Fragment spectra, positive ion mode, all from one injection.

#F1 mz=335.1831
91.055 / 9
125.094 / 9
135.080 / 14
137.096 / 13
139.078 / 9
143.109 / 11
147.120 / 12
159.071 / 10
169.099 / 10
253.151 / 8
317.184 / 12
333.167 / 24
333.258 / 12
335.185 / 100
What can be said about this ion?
Ion formula probably C17H28NaO5+. This spectrum alone may not be enough to confirm it. It comes off at 3.7 min.

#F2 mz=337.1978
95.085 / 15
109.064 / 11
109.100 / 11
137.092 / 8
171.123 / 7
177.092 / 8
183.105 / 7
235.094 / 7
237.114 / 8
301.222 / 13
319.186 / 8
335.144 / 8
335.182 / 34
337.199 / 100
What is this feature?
Losses from the precursor: H2O to 319.186, HCl to 301.222. By mass alone: 109.100 C8H13+, 95.085 C7H11+. Formula: undetermined. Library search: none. It comes off at 3.8 min.

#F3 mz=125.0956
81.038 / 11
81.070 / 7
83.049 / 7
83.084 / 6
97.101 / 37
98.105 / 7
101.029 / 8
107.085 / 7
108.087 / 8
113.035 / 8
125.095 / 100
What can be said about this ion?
Ion C8H13O+, likely [M+H]+ of C8H12O; structure open. It comes off at 3.7 min.
Peaks: 81.070 C6H9+ (C2H4O lost); 83.049 C5H7O+ (C3H6 lost); 97.101 C7H13+ (CO lost); 107.085 C8H11+ (H2O lost); 125.095 C8H13O+ (precursor)

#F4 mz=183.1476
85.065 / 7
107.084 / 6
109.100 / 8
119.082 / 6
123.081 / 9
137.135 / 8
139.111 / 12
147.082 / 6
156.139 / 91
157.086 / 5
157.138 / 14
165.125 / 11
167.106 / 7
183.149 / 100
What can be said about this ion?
By mass alone: 156.139 C9H18NO+, 85.065 C5H9O+. Formula: undetermined. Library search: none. It comes off at 3.8 min.

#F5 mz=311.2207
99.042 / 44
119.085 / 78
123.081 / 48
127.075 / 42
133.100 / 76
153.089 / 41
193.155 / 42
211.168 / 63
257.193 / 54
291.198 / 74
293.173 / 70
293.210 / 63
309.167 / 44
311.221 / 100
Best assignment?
The ion is C18H31O4+. This scan alone may not settle the call. It comes off at 3.7 min.

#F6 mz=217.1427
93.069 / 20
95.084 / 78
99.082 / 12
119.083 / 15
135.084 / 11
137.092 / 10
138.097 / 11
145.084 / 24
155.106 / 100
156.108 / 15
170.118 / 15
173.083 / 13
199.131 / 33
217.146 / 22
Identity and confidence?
Ion formula probably C11H21O4+. It comes off at 3.9 min.

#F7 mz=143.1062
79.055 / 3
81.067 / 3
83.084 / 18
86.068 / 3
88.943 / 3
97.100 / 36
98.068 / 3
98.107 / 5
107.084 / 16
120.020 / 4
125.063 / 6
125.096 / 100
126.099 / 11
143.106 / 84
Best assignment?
Ion C8H15O2+, likely [M+H]+ of C8H14O2; structure open. This scan alone may not settle the call. It comes off at 3.6 min.
Ranked candidates for C8H14O2 [M+H]+: gamma-Octanolactone, CCCCC1CCC(=O)O1: 0.08; 3,6-Octanedione, CCC(=O)CCC(=O)CC: 0.03; 6-methylheptane-2,5-dione, CC(=O)CCC(=O)C(C)C: 0.03; 3-methylheptane-2,6-dione, CC(=O)CCC(C)C(C)=O: 0.03; 2,5-Octanedione, CCCC(=O)CCC(C)=O: 0.03; something else: 0.80
Peaks: 125.096 C8H13O+ (H2O lost); 143.106 C8H15O2+ (precursor)

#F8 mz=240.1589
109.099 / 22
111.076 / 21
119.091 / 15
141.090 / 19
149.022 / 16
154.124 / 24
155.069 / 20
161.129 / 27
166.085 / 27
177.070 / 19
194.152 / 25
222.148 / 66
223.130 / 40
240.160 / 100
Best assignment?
Ion formula probably C13H22NO3+. Much of the strong signal is not assigned to this ion. It comes off at 3.8 min.

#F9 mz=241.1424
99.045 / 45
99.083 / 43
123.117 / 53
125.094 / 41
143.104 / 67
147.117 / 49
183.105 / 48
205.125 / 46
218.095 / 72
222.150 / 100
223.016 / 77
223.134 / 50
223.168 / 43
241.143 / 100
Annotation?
Ion formula probably C13H21O4+. This scan alone may not settle the call. Much of the strong signal is not assigned to this ion. It comes off at 3.7 min.

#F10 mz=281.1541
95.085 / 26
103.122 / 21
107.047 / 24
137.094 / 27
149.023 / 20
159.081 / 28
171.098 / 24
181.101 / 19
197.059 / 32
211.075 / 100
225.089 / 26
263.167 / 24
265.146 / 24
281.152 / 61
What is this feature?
The ion is C19H21O2+. Much of the strong signal is not assigned to this ion. It comes off at 3.9 min.

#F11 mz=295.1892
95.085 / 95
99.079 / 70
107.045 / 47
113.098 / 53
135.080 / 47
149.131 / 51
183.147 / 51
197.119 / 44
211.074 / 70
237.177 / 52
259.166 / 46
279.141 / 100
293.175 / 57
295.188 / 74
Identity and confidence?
The ion is C17H27O4+. This scan alone may not settle the call. It comes off at 3.8 min.

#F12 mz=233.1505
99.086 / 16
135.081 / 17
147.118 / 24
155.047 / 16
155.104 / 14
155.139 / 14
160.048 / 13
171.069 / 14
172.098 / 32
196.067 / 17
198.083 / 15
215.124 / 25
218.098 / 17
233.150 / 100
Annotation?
Ion formula probably C13H22NaO2+. This ion alone may not settle the call. Much of the strong signal is not assigned to this ion. It comes off at 3.8 min.

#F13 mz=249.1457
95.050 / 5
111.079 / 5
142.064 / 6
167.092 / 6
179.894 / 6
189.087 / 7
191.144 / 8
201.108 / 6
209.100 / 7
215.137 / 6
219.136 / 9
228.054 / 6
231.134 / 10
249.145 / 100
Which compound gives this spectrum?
Ion formula probably C13H22NaO3+. This scan alone may not settle the call. It comes off at 3.8 min.

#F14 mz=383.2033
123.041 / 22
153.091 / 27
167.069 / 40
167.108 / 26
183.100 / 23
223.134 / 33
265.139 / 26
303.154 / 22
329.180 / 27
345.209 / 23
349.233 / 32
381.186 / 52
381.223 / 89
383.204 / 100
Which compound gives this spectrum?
Formula: undetermined. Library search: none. It comes off at 4.0 min.

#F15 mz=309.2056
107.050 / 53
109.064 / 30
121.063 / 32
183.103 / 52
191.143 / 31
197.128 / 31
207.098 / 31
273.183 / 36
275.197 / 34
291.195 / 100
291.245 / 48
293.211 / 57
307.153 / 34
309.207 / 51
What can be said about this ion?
Ion formula probably C18H29O4+. It comes off at 3.9 min.

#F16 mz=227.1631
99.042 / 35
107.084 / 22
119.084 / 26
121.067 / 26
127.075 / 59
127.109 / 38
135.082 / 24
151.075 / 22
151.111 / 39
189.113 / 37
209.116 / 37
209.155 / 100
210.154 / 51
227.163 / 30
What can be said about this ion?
The ion is C13H23O3+. This scan alone may not settle the call. Much of the strong signal is not assigned to this ion. It comes off at 3.7 min.

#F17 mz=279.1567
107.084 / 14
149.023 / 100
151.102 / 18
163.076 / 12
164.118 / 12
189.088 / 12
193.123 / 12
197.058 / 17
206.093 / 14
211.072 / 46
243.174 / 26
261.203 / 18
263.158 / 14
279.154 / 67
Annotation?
By mass alone: 164.118 C9H14N3+. Formula: undetermined. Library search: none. It comes off at 3.9 min.

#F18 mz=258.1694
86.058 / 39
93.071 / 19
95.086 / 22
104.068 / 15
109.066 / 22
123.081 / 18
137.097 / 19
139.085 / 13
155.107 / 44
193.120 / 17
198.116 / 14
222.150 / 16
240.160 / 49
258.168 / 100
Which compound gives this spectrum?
Ion formula probably C13H24NO4+. It comes off at 3.8 min.

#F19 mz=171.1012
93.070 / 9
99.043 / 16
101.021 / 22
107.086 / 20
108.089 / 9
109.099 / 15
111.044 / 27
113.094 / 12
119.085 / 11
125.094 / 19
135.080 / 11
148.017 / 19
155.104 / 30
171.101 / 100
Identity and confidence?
Ion formula probably C9H15O3+. It comes off at 4.0 min.

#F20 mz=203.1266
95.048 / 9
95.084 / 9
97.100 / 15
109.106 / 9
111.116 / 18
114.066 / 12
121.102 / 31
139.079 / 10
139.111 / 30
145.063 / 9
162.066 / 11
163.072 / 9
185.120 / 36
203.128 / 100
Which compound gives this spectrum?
The ion is C10H19O4+. This scan alone may not settle the call. It comes off at 3.8 min.

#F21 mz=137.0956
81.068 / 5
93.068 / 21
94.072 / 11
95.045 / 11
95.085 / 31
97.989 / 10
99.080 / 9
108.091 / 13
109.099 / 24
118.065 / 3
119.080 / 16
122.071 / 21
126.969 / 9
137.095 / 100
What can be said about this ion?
Ion formula probably C9H13O+. It comes off at 3.8 min.

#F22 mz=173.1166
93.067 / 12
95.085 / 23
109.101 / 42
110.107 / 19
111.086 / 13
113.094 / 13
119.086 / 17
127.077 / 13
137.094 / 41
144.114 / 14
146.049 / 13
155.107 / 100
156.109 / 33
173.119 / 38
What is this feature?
Ion formula probably C9H17O3+. It comes off at 3.7 min.

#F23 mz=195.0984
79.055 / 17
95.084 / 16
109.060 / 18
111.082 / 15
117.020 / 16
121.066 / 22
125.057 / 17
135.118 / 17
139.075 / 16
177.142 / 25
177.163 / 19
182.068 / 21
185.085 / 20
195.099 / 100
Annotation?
Ion formula probably C9H16NaO3+. This scan alone may not settle the call. It comes off at 3.7 min.

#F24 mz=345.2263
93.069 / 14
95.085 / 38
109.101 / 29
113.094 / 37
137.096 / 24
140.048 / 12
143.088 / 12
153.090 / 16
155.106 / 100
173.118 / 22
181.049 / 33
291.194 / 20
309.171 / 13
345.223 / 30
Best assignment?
Ion formula probably C18H33O6+. It comes off at 3.9 min.
Peaks: 95.085 C7H11+; 109.101 C8H13+; 137.096 C9H13O+; 155.106 C9H15O2+; 173.118 C9H17O3+; 181.049 C9H9O4+; 291.194 C18H27O3+ (3 H2O lost); 345.223 C18H33O6+ (precursor)

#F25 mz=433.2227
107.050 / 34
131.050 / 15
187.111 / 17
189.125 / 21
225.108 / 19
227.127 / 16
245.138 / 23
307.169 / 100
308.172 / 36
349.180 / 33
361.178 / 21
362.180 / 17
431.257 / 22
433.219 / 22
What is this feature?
Ion C24H33O7+, likely [M+H]+ of C24H32O7; structure open. This scan alone may not settle the call. It comes off at 3.9 min.
Peaks: 107.050 C7H7O+; 131.050 C9H7O+; 187.111 C13H15O+; 227.127 C12H19O4+; 245.138 C12H21O5+; 307.169 C21H23O2+; 349.180 C23H25O3+ (CH8O4 lost); 361.178 C24H25O3+ (H8O4 lost); 433.219 C24H33O7+ (precursor)

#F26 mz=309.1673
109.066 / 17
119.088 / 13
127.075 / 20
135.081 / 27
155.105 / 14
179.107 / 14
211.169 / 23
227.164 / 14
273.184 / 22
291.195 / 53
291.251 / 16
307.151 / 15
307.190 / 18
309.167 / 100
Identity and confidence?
Ion formula probably C15H26NaO5+. This spectrum alone may not be enough to confirm it. It comes off at 3.9 min.
Peaks: 109.066 C7H9O+; 127.075 C7H11O2+; 135.081 C9H11O+; 155.105 C7H16NaO2+; 179.107 C11H15O2+; 211.169 C13H23O2+ (C2H3NaO3 lost); 227.164 C13H23O3+ (C2H3NaO2 lost); 309.167 C15H26NaO5+ (precursor)

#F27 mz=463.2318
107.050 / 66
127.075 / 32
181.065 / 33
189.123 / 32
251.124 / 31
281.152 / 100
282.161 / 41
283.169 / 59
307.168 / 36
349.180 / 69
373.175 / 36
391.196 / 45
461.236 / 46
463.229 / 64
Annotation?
Losses from the precursor: C6H12O6 to 283.169. By mass alone: 107.050 C7H7O+. Formula: undetermined. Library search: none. It comes off at 3.9 min.

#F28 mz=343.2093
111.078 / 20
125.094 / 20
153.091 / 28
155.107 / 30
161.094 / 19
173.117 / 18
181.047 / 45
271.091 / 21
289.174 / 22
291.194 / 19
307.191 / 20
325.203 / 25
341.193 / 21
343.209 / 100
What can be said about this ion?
Formula: undetermined. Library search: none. It comes off at 3.8 min.

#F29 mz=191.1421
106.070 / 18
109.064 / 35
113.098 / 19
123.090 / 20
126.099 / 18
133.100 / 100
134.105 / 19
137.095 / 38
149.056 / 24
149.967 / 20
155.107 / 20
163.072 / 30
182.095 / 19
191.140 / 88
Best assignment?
Formula: undetermined. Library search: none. It comes off at 3.8 min.

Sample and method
Listed for the study as a whole: Homo sapiens, environmental samples
Acquired on: maXis
Preparation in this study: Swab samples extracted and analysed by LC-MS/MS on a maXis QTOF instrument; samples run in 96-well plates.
Material: house floor surface
Dataset: Amazon skin and environmental samples
Keywords: Amazon, skin, environment
Accession: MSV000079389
